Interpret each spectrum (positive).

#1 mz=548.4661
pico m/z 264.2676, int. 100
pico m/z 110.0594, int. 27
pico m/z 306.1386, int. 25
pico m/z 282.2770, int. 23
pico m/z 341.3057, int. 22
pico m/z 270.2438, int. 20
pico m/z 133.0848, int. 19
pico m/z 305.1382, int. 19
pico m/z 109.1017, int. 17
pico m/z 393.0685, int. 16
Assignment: Ion formula probably C34H62NO4+. RT 89.3 min.

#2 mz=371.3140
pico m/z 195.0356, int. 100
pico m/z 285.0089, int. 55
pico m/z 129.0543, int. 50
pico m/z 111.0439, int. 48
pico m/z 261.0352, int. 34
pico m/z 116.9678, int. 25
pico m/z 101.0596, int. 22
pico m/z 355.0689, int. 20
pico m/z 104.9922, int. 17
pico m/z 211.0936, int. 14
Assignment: Composition C22H43O4+; not identified further. RT 89.1 min.

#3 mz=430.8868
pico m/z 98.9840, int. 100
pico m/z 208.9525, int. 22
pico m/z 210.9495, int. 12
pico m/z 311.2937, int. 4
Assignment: Reads as inorganic or metal-containing ion. Confidence 0.80. RT 88.7 min.

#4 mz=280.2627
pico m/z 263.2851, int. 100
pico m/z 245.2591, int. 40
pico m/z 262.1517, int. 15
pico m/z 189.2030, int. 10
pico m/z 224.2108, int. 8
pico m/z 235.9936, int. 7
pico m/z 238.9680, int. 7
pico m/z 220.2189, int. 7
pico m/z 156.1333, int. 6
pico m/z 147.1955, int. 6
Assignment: Composition C18H34NO+; not identified further. A better scan would help confirm this. Some main peaks are unassigned, so the spectrum may be mixed. RT 89.4 min.

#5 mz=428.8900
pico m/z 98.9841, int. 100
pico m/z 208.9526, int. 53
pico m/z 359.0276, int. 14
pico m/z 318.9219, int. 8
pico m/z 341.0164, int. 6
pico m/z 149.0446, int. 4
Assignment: Likely Tris(1,3-dichloro-2-propyl) phosphate, O=P(OC(CCl)CCl)(OC(CCl)CCl)OC(CCl)CCl or a close isomer (C9H15Cl6O4P, [M+H]+). Class: Organic phosphoric acids and derivatives. Confidence 0.77. RT 88.5 min.
Ranked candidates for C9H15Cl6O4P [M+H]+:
- Tris(1,3-dichloro-2-propyl) phosphate, O=P(OC(CCl)CCl)(OC(CCl)CCl)OC(CCl)CCl 49%
- not listed 51%
Peaks:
- 208.9526 = C3H8Cl2O4P+

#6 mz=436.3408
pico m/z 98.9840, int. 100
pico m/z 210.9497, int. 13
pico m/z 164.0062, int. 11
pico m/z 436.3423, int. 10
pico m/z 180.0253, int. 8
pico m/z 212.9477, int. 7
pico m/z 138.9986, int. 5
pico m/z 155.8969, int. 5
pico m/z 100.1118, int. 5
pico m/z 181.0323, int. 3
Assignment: Ion formula probably C26H46NO4+. A better scan would help confirm this. Some main peaks are unassigned, so the spectrum may be mixed. RT 88.5 min.

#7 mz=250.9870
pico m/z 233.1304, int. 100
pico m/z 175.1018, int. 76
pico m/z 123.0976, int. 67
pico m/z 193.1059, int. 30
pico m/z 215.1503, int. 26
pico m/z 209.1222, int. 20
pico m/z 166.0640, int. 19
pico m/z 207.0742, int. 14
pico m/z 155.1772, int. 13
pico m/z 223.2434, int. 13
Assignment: Reads as inorganic or metal-containing ion. A better scan would help confirm this. Confidence 0.78. RT 88.9 min.

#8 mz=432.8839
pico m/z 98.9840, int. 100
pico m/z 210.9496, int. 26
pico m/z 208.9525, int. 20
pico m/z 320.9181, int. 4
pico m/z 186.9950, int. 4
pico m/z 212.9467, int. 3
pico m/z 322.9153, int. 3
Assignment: Reads as inorganic or metal-containing ion. Confidence 0.80. RT 89.5 min.

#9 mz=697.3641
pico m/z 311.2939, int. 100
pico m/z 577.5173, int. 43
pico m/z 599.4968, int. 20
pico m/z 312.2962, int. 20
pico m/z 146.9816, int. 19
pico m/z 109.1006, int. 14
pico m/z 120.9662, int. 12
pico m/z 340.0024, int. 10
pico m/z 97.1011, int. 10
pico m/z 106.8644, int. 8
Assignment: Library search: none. No formula scored well. Fragments with one fitting formula: 109.1006 C8H13+, 97.1011 C7H13+. RT 88.9 min.

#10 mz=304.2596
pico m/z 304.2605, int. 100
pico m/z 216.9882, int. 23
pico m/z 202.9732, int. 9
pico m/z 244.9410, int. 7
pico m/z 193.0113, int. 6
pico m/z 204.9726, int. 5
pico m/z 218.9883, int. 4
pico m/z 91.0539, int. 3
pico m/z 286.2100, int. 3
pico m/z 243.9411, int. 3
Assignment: Composition C18H35NNaO+; not identified further. This ion alone may not settle the call. RT 88.8 min.

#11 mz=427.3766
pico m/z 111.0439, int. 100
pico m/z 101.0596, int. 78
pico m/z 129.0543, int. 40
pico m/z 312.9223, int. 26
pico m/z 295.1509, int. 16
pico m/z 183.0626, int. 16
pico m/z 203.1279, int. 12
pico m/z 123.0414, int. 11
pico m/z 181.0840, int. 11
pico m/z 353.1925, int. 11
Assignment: Ion formula probably C26H51O4+. The call may need more than this one scan. Confidence 0.57. RT 88.8 min.
Peaks:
- 203.1279 = C10H19O4+
- 129.0543 = C6H9O3+
- 111.0439 = C6H7O2+
- 101.0596 = C5H9O2+

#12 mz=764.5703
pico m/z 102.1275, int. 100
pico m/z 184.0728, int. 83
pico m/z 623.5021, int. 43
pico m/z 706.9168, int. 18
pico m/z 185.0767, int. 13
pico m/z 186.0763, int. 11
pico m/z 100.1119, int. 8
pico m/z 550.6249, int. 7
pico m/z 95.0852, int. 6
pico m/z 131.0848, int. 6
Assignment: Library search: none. No formula scored well. Fragments with one fitting formula: 131.0848 C10H11+, 102.1275 C6H16N+, 100.1119 C6H14N+, 95.0852 C7H11+. RT 88.6 min.

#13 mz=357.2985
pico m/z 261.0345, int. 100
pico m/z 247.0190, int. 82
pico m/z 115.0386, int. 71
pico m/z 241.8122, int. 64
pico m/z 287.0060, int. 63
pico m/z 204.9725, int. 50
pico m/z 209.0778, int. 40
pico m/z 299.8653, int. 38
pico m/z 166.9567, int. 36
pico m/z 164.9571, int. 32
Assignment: Ion C21H41O4+, likely [M+H]+ of C21H40O4; structure open. Some main peaks are unassigned, so the spectrum may be mixed. RT 88.5 min.

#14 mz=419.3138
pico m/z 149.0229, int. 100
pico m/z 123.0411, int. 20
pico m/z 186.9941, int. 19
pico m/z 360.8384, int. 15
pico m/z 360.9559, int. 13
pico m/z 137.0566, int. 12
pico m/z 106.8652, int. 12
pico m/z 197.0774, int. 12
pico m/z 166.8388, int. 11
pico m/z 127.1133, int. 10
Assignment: Ion formula probably C26H43O4+. RT 88.7 min.

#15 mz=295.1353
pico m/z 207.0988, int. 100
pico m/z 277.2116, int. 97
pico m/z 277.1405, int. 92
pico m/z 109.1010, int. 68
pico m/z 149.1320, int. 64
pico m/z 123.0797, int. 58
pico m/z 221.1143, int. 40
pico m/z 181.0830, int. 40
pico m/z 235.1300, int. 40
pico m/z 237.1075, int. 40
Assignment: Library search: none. No formula scored well. Fragments with one fitting formula: 149.1320 C11H17+, 109.1010 C8H13+. RT 88.5 min.

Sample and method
Organism: Mus musculus
Acquired on: LTQ Orbitrap Velos
Preparation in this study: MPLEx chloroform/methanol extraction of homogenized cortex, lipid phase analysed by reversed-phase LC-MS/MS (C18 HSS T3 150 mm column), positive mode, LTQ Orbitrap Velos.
This injection: time: 6 days; strain: C57BL/6J; extract: MPLEx chloroform/methanol, lipid phase; material: brain cortex; treatment: mock (PBS); method: LC-MS/MS lipidomics, positive mode, C18 150 mm
Dataset: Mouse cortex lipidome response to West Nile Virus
